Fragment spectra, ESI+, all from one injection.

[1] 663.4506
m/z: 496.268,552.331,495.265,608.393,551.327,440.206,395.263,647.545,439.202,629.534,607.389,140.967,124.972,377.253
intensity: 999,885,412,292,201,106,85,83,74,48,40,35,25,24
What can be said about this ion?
[M+H]+ of C42H63O4P, probably Tris(2,4-di-tert-butylphenyl)phosphate, CC(C)(C)c1ccc(OP(=O)(Oc2ccc(C(C)(C)C)cc2C(C)(C)C)Oc2ccc(C(C)(C)C)cc2C(C)(C)C)c(C(C)(C)C)c1. RT 1606 s.

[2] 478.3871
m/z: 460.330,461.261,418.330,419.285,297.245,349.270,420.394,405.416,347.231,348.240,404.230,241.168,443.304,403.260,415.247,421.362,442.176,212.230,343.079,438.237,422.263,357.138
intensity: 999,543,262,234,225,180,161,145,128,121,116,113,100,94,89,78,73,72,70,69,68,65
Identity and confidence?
Best ion formula, uncertain: C29H52NO4+. This scan alone may not settle the call. Some main peaks are unassigned, so the spectrum may be mixed. RT 1625 s.

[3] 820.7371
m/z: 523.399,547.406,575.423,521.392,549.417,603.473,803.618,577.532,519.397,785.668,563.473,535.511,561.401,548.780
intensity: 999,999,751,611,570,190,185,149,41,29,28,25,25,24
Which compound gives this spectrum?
Ion formula C51H98NO6+; adduct and structure open. This scan alone may not settle the call. Some main peaks are unassigned, so the spectrum may be mixed. RT 1630 s.

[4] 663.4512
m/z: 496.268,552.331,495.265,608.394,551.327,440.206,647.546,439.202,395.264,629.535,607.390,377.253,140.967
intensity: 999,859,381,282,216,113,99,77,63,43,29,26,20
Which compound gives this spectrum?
[M+H]+ of C42H63O4P, probably Tris(2,4-di-tert-butylphenyl)phosphate, CC(C)(C)c1ccc(OP(=O)(Oc2ccc(C(C)(C)C)cc2C(C)(C)C)Oc2ccc(C(C)(C)C)cc2C(C)(C)C)c(C(C)(C)C)c1. RT 1631 s.

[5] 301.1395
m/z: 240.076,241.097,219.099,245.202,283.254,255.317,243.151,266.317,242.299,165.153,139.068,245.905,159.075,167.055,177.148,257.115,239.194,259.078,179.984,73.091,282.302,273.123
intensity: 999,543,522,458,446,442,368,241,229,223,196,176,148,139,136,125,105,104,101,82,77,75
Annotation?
Best ion formula, uncertain: C16H22NaO4+. This scan alone may not settle the call. RT 1633 s.

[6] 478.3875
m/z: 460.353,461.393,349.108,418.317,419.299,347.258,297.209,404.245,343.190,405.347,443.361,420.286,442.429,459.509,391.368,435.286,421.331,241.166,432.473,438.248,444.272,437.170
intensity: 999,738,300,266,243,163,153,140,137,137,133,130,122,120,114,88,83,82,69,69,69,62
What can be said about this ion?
Best ion formula, uncertain: C29H52NO4+. Some main peaks are unassigned, so the spectrum may be mixed. RT 1638 s.

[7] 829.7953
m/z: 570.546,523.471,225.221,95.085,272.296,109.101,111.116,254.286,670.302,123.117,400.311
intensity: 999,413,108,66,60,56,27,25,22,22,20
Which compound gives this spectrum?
By mass alone: 109.101 C8H13+, 95.085 C7H11+. RT 1650 s.

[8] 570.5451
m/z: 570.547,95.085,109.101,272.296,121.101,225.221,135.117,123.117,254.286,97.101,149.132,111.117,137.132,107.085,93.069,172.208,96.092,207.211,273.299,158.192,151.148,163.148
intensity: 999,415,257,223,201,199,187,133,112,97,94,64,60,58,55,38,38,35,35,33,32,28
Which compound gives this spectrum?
By mass alone: 163.148 C12H19+, 151.148 C11H19+, 149.132 C11H17+, 137.132 C10H17+, 135.117 C10H15+, 123.117 C9H15+, 121.101 C9H13+, 111.117 C8H15+, 109.101 C8H13+, 107.085 C8H11+, 97.101 C7H13+, 95.085 C7H11+, 93.069 C7H9+. RT 1651 s.

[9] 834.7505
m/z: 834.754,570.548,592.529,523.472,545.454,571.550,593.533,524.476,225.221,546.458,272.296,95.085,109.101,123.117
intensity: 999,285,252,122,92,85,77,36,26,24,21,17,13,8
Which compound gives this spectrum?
Best ion formula, uncertain: C52H100NO6+. This scan alone may not settle the call. RT 1652 s.

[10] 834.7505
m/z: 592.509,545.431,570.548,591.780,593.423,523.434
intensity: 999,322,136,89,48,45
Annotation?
Ion formula C52H100NO6+; adduct and structure open. This scan alone may not settle the call. RT 1652 s.

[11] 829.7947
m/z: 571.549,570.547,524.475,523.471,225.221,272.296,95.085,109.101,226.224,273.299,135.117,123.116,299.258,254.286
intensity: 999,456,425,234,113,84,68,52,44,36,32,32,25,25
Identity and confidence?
By mass alone: 109.101 C8H13+, 95.085 C7H11+. RT 1660 s.

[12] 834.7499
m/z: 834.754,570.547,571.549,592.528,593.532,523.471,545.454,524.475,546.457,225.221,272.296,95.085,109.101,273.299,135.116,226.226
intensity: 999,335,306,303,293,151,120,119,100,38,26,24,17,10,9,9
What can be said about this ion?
Best ion formula, uncertain: C52H100NO6+. This scan alone may not settle the call. RT 1661 s.

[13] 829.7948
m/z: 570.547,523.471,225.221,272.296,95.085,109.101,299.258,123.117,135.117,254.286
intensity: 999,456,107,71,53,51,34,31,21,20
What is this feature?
By mass alone: 109.101 C8H13+, 95.085 C7H11+. RT 1662 s.

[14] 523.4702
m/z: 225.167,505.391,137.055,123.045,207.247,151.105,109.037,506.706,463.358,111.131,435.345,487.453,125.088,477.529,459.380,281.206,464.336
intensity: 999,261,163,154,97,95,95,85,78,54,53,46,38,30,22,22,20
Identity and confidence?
Ion formula C33H63O4+; adduct and structure open. This scan alone may not settle the call. RT 1666 s.

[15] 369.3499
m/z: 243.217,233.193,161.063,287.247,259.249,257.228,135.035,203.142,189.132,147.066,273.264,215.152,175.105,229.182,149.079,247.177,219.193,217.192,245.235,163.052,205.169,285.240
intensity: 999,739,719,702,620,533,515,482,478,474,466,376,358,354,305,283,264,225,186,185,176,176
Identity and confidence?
Ion formula C27H45+; adduct and structure open. This scan alone may not settle the call. Some main peaks are unassigned, so the spectrum may be mixed. RT 1669 s.

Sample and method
Acquired on: LTQ Velos ETD
Study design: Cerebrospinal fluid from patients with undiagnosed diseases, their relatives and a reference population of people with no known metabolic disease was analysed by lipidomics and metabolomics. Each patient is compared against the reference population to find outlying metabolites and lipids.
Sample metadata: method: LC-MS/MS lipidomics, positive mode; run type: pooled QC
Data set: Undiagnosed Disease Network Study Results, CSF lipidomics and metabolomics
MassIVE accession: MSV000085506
